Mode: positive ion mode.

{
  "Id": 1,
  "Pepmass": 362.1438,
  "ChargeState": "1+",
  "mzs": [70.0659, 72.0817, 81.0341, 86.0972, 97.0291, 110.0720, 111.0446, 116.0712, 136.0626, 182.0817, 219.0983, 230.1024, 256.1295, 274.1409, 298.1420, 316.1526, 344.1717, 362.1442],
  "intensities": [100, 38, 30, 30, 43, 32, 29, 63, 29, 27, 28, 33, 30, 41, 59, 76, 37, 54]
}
Ion formula probably C15H24NO9+. Elutes at 290 s.
Assigned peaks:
  70.0659 = C4H8N+
  72.0817 = C4H10N+
  81.0341 = C5H5O+
  86.0972 = C5H12N+
  97.0291 = C5H5O2+
  111.0446 = C6H7O2+
  116.0712 = C5H10NO2+
  182.0817 = C9H12NO3+
  230.1024 = C10H16NO5+
  362.1442 = precursor

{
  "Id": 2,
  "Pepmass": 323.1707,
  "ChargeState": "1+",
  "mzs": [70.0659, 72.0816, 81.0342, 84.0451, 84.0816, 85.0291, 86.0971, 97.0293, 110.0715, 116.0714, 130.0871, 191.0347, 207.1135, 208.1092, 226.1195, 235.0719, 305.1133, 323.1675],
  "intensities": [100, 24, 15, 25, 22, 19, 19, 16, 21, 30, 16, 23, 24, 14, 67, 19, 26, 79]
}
By mass alone: 130.0871 C6H12NO2+, 116.0714 C5H10NO2+, 110.0715 C5H8N3+, 97.0293 C5H5O2+, 86.0971 C5H12N+, 85.0291 C4H5O2+, 84.0816 C5H10N+, 84.0451 C4H6NO+, 81.0342 C5H5O+, 72.0816 C4H10N+, 70.0659 C4H8N+. Often a marker: 110.0715 (histidine immonium), 86.0971 (leucine or isoleucine immonium), 84.0816 (lysine or pipecolate immonium); isomers are possible. Formula candidates: C15H23N4O4+ (84% of fragment height). Elutes at 289 s.

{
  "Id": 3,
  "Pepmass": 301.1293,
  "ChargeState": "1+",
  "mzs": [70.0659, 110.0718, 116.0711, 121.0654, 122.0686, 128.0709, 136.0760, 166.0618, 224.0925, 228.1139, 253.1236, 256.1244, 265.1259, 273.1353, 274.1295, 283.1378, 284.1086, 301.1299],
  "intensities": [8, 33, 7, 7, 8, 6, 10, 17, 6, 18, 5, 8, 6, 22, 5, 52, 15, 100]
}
Ion formula probably C15H17N4O3+. Elutes at 290 s.
Assigned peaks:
  70.0659 = C4H8N+
  110.0718 = C5H8N3+
  116.0711 = C5H10NO2+
  121.0654 = C8H9O+
  128.0709 = C6H10NO2+
  136.0760 = C8H10NO+
  166.0618 = C7H8N3O2+
  228.1139 = C13H14N3O+ loss of C2H3NO2
  273.1353 = C14H17N4O2+ loss of CO
  301.1299 = precursor

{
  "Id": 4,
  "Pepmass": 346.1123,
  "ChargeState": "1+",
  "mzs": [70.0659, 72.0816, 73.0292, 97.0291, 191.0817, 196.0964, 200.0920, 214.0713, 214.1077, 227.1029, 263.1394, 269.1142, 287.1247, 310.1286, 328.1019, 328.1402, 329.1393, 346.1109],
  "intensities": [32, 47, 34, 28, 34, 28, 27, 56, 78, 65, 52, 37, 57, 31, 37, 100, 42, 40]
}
Neutral losses: C5H8O4 to 214.0713. By mass alone: 97.0291 C5H5O2+, 73.0292 C3H5O2+, 72.0816 C4H10N+, 70.0659 C4H8N+. Often a marker: 70.0659 (proline immonium); isomers are possible. Elutes at 289 s.

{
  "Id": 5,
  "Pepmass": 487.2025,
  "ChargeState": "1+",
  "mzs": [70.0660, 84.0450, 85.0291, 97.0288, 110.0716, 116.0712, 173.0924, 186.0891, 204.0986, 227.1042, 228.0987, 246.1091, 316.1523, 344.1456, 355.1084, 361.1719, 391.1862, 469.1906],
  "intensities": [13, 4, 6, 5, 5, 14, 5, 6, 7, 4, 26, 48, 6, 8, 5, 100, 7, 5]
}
By mass alone: 173.0924 C7H13N2O3+, 116.0712 C5H10NO2+, 85.0291 C4H5O2+. Elutes at 289 s.

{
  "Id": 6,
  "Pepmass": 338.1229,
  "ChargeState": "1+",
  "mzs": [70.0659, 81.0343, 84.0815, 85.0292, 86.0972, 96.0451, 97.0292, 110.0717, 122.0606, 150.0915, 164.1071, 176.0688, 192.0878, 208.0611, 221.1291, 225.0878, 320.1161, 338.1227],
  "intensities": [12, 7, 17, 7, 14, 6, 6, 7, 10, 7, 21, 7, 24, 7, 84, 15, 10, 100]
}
By mass alone: 150.0915 C9H12NO+, 122.0606 C7H8NO+, 110.0717 C5H8N3+, 97.0292 C5H5O2+, 96.0451 C5H6NO+, 86.0972 C5H12N+, 85.0292 C4H5O2+, 84.0815 C5H10N+, 81.0343 C5H5O+, 70.0659 C4H8N+. Often a marker: 86.0972 (leucine or isoleucine immonium), 84.0815 (lysine or pipecolate immonium); isomers are possible. Elutes at 291 s.

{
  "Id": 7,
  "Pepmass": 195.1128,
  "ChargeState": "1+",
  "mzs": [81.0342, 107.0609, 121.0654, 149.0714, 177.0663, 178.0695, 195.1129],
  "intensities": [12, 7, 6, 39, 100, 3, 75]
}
C10H15N2O2+; most likely C10H14N2O2 as [M+H]+. No structure assigned. Elutes at 291 s.

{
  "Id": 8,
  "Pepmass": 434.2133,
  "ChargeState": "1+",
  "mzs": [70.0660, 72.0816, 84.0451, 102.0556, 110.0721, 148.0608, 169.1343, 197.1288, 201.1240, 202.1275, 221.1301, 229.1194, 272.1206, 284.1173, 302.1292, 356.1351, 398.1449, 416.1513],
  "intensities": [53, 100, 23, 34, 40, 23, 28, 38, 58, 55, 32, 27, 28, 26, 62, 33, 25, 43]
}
By mass alone: 169.1343 C9H17N2O+, 110.0721 C5H8N3+, 102.0556 C4H8NO2+, 84.0451 C4H6NO+, 72.0816 C4H10N+, 70.0660 C4H8N+. Often a marker: 110.0721 (histidine immonium), 84.0451 (glutamate or glutamine fragment), 70.0660 (proline immonium); isomers are possible. Elutes at 291 s.

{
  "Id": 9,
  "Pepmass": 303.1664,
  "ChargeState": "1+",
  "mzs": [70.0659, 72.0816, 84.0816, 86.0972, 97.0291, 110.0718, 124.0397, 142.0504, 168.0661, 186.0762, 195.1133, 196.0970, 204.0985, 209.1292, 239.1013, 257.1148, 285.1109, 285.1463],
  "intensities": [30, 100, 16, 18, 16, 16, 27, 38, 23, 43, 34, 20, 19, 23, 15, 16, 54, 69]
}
By mass alone: 168.0661 C8H10NO3+, 142.0504 C6H8NO3+, 124.0397 C6H6NO2+, 110.0718 C5H8N3+, 97.0291 C5H5O2+, 86.0972 C5H12N+, 84.0816 C5H10N+, 72.0816 C4H10N+, 70.0659 C4H8N+. Often a marker: 110.0718 (histidine immonium), 86.0972 (leucine or isoleucine immonium), 84.0816 (lysine or pipecolate immonium); isomers are possible. Elutes at 291 s.

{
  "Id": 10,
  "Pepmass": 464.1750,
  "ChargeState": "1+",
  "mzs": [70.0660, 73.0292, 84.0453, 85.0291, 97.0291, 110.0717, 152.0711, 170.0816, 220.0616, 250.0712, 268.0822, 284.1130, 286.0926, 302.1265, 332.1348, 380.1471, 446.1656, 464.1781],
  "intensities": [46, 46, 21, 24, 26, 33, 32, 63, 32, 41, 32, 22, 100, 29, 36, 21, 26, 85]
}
Neutral losses: H2O to 446.1656, C5H8O4 to 332.1348, C6H12O6 to 284.1130. By mass alone: 170.0816 C8H12NO3+, 152.0711 C8H10NO2+, 110.0717 C5H8N3+, 97.0291 C5H5O2+, 85.0291 C4H5O2+, 84.0453 C4H6NO+, 73.0292 C3H5O2+, 70.0660 C4H8N+. Often a marker: 110.0717 (histidine immonium), 84.0453 (glutamate or glutamine fragment), 70.0660 (proline immonium); isomers are possible. Formula candidates: C18H27N5NaO8+ (100% of fragment height). Elutes at 289 s.

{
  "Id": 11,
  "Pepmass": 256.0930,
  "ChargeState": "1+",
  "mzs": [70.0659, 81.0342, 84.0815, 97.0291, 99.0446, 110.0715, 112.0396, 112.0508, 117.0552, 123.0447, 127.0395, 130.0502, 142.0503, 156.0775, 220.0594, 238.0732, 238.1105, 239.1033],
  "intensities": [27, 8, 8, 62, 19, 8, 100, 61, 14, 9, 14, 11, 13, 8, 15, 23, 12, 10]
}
By mass alone: 156.0775 C6H10N3O2+, 142.0503 C6H8NO3+, 130.0502 C5H8NO3+, 127.0395 C6H7O3+, 123.0447 C7H7O2+, 117.0552 C5H9O3+, 112.0508 C4H6N3O+, 112.0396 C5H6NO2+, 110.0715 C5H8N3+, 99.0446 C5H7O2+, 97.0291 C5H5O2+, 84.0815 C5H10N+, 81.0342 C5H5O+, 70.0659 C4H8N+. Often a marker: 70.0659 (proline immonium); isomers are possible. Formula candidates: C10H14N3O5+ (79% of fragment height). Elutes at 291 s.

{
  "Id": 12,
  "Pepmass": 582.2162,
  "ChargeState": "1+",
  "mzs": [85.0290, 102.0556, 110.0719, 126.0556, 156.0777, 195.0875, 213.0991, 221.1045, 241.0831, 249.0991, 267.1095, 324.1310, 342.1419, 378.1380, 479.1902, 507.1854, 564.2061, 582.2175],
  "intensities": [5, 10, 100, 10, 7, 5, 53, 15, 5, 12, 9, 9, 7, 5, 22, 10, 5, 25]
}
Ion formula probably C23H32N7O11+. Elutes at 290 s.
Assigned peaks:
  85.0290 = C4H5O2+
  102.0556 = C4H8NO2+
  110.0719 = C5H8N3+
  126.0556 = C6H8NO2+
  156.0777 = C6H10N3O2+
  195.0875 = C7H15O6+
  213.0991 = C8H13N4O3+
  221.1045 = C10H13N4O2+
  241.0831 = C10H13N2O5+
  249.0991 = C11H13N4O3+
  378.1380 = C11H20N7O8+
  479.1902 = C20H27N6O8+
  507.1854 = C21H27N6O9+ loss of C2H5NO2
  564.2061 = C23H30N7O10+ loss of H2O
  582.2175 = precursor

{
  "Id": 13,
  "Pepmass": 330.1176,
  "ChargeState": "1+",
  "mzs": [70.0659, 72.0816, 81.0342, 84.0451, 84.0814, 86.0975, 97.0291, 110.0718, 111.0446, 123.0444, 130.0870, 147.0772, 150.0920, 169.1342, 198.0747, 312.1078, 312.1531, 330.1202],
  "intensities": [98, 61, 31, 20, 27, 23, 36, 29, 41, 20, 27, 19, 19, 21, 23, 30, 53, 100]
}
Ion formula probably C14H20NO8+. This ion alone may not settle the call. Elutes at 291 s.
Assigned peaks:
  70.0659 = C4H8N+
  72.0816 = C4H10N+
  81.0342 = C5H5O+
  84.0451 = C4H6NO+
  84.0814 = C5H10N+
  86.0975 = C5H12N+
  97.0291 = C5H5O2+
  111.0446 = C6H7O2+
  123.0444 = C7H7O2+
  130.0870 = C6H12NO2+
  150.0920 = C9H12NO+
  330.1202 = precursor

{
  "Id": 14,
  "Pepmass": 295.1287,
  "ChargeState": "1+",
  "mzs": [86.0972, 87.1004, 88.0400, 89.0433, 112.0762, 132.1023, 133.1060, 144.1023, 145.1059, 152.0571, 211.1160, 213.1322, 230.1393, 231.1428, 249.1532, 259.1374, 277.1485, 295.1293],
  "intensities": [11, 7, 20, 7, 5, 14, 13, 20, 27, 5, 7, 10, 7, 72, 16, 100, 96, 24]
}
Ion formula C14H19N2O5+; adduct and structure open. This ion alone may not settle the call. Some main peaks are unassigned, so the spectrum may be mixed. Elutes at 292 s.

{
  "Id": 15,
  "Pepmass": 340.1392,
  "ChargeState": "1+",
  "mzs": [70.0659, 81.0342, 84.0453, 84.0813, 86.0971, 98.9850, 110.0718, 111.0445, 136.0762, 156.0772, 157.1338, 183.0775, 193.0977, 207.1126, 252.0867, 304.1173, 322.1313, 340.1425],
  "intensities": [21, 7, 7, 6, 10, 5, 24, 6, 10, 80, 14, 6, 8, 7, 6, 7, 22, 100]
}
Ion formula probably C16H22NO7+. A better scan would help confirm this. Elutes at 289 s.

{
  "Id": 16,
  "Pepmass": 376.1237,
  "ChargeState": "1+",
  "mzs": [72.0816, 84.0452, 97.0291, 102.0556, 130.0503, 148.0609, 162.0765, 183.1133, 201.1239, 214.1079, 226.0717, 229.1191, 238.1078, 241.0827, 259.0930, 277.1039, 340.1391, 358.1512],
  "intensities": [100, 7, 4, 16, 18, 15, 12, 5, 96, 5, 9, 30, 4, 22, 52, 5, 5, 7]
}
By mass alone: 130.0503 C5H8NO3+, 102.0556 C4H8NO2+, 84.0452 C4H6NO+, 72.0816 C4H10N+. Elutes at 292 s.

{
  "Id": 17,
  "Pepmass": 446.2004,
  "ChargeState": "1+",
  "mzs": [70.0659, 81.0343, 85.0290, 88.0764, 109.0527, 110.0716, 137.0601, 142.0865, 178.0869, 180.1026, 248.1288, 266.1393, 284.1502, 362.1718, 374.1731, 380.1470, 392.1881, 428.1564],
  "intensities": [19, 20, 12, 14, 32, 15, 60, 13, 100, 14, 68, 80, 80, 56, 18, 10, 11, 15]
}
Neutral losses: C6H10O5 to 284.1502, C6H12O6 to 266.1393. By mass alone: 142.0865 C7H12NO2+, 110.0716 C5H8N3+, 88.0764 C4H10NO+, 85.0290 C4H5O2+, 81.0343 C5H5O+, 70.0659 C4H8N+. Often a marker: 110.0716 (histidine immonium), 70.0659 (proline immonium); isomers are possible. Elutes at 291 s.

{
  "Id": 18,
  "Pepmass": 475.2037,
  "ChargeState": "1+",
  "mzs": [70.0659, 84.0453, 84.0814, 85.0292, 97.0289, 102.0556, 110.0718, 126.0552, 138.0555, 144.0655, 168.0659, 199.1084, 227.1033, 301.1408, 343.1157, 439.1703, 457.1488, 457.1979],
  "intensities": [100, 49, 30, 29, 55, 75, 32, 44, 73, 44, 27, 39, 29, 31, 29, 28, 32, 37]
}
By mass alone: 168.0659 C8H10NO3+, 138.0555 C7H8NO2+, 126.0552 C6H8NO2+, 110.0718 C5H8N3+, 102.0556 C4H8NO2+, 97.0289 C5H5O2+, 85.0292 C4H5O2+, 84.0814 C5H10N+, 70.0659 C4H8N+. Often a marker: 110.0718 (histidine immonium), 84.0814 (lysine or pipecolate immonium), 70.0659 (proline immonium); isomers are possible. Elutes at 290 s.

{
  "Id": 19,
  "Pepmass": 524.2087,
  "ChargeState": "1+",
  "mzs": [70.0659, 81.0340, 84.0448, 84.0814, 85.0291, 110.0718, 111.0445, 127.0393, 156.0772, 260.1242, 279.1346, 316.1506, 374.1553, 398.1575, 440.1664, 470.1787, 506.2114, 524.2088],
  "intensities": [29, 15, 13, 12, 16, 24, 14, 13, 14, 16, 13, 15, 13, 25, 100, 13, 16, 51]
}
Neutral losses: 3 H2O to 470.1787. By mass alone: 156.0772 C6H10N3O2+, 127.0393 C6H7O3+, 111.0445 C6H7O2+, 110.0718 C5H8N3+, 85.0291 C4H5O2+, 84.0814 C5H10N+, 84.0448 C4H6NO+, 81.0340 C5H5O+, 70.0659 C4H8N+. Often a marker: 110.0718 (histidine immonium), 70.0659 (proline immonium); isomers are possible. Elutes at 289 s.

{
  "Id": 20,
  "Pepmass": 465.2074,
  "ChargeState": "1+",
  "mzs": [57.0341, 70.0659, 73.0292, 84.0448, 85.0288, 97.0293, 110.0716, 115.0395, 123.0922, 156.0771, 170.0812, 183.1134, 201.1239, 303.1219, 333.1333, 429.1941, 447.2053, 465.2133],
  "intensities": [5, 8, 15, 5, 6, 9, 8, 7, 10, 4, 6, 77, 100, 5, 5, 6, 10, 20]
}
By mass alone: 123.0922 C7H11N2+, 115.0395 C5H7O3+, 110.0716 C5H8N3+, 97.0293 C5H5O2+, 85.0288 C4H5O2+, 84.0448 C4H6NO+, 73.0292 C3H5O2+, 70.0659 C4H8N+. Elutes at 290 s.

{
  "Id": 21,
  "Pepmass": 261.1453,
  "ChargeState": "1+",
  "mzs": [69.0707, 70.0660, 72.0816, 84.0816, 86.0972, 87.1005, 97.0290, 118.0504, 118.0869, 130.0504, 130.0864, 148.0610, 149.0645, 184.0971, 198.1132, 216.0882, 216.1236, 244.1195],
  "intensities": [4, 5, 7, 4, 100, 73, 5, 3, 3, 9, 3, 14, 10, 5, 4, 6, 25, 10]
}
Tentatively Leu-Glu, CC(C)CC(N)C(=O)NC(CCC(=O)O)C(=O)O or a related isomer (C11H20N2O5, [M+H]+). A better scan would help confirm this. Elutes at 291 s.
Assigned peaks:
  70.0660 = C4H8N+
  72.0816 = C4H10N+
  86.0972 = C5H12N+
  97.0290 = C5H5O2+
  130.0504 = C5H8NO3+
  148.0610 = C5H10NO4+
  184.0971 = C9H14NO3+ loss of C2H7NO2
  198.1132 = C10H16NO3+ loss of CH5NO2
  216.0882 = C9H14NO5+ loss of C2H7N
  216.1236 = C10H18NO4+ loss of CH3NO
  244.1195 = C11H18NO5+ loss of NH3
Possible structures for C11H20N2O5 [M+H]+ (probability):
  Isoleucylglutamate, CCC(C)C(N)C(=O)NC(CCC(=O)O)C(=O)O 0.10
  Leu-Glu, CC(C)CC(N)C(=O)NC(CCC(=O)O)C(=O)O 0.05
  none of these 0.85

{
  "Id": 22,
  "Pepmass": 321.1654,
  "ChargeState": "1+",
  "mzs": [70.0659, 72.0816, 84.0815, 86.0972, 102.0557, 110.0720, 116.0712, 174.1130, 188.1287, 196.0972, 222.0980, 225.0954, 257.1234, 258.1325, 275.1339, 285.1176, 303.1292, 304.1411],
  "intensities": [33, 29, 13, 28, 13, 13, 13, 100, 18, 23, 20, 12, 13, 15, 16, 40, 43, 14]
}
Neutral losses: NH3 to 304.1411. By mass alone: 174.1130 C8H16NO3+, 116.0712 C5H10NO2+, 110.0720 C5H8N3+, 102.0557 C4H8NO2+, 86.0972 C5H12N+, 84.0815 C5H10N+, 72.0816 C4H10N+, 70.0659 C4H8N+. Often a marker: 86.0972 (leucine or isoleucine immonium), 70.0659 (proline immonium); isomers are possible. Elutes at 290 s.

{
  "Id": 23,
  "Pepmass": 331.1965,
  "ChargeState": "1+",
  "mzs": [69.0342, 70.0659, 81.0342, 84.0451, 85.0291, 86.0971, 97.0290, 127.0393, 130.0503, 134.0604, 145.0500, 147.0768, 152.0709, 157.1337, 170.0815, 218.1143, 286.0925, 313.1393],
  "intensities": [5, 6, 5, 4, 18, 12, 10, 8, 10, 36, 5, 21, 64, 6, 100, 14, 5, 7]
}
By mass alone: 170.0815 C8H12NO3+, 152.0709 C8H10NO2+, 147.0768 C5H11N2O3+, 130.0503 C5H8NO3+, 127.0393 C6H7O3+, 97.0290 C5H5O2+, 86.0971 C5H12N+, 85.0291 C4H5O2+, 70.0659 C4H8N+. Elutes at 290 s.

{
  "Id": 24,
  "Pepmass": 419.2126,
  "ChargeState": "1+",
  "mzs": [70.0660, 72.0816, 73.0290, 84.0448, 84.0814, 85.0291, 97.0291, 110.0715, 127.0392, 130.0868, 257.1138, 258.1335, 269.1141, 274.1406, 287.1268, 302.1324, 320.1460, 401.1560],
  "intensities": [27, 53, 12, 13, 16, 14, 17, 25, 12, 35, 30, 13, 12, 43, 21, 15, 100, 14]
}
By mass alone: 130.0868 C6H12NO2+, 127.0392 C6H7O3+, 110.0715 C5H8N3+, 97.0291 C5H5O2+, 85.0291 C4H5O2+, 84.0814 C5H10N+, 84.0448 C4H6NO+, 73.0290 C3H5O2+, 72.0816 C4H10N+, 70.0660 C4H8N+. Often a marker: 110.0715 (histidine immonium), 84.0814 (lysine or pipecolate immonium), 70.0660 (proline immonium); isomers are possible. Elutes at 290 s.

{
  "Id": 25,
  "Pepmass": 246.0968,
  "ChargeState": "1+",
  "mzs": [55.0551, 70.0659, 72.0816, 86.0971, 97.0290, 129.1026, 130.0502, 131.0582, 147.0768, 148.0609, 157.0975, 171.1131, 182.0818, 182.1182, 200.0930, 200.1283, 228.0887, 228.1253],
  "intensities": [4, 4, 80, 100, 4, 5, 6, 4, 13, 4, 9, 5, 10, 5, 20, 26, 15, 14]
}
C10H16NO6+; most likely C10H15NO6 as [M+H]+. No structure assigned. Elutes at 289 s.
Assigned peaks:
  72.0816 = C4H10N+
  86.0971 = C5H12N+
  130.0502 = C5H8NO3+
  182.0818 = C9H12NO3+ loss of CH2O2 + H2O
  200.0930 = C9H14NO4+ loss of CH2O2
  228.0887 = C10H14NO5+ loss of H2O

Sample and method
Source given for the study: cereal vinegar sediment (food)
Mass spectrometer: Q Exactive HF-X
Run details: method: positive mode, HSS T3, Q Exactive HF-X; extract: 80% methanol; material: cereal vinegar sediment
Data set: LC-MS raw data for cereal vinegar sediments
Keywords: cereal vinegar sediment, LC-MS
